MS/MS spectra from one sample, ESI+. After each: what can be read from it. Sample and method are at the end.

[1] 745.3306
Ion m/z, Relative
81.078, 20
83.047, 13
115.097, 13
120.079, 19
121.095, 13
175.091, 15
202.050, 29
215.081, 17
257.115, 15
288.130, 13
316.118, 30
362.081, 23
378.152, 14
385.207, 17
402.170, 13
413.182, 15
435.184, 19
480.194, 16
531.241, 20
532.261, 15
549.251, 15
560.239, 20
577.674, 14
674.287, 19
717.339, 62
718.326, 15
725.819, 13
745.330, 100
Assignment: Small ions: 121.095 C4H13N2O2+, 115.097 C4H11N4+. It comes off at 3.5 min.

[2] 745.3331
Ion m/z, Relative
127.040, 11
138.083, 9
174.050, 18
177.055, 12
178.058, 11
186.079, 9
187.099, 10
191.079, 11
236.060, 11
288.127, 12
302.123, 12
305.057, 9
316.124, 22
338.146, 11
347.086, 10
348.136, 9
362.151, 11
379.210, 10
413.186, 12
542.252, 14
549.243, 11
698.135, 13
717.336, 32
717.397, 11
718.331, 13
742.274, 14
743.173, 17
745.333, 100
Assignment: Losses from the precursor: CO to 717.336, C8H13NO5 to 542.252. It comes off at 3.5 min.

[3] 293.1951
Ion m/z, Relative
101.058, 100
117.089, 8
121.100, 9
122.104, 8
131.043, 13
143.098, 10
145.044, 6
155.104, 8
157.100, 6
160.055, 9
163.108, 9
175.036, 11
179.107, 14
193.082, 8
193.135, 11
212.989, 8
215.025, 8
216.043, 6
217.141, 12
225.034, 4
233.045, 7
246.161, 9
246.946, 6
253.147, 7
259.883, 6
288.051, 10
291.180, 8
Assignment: Candidate ion formulas, none certain: C14H29O6+, score 0.11. It comes off at 3.4 min.

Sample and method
Mass spectrometer: maXis 4G
Run type: blank
Data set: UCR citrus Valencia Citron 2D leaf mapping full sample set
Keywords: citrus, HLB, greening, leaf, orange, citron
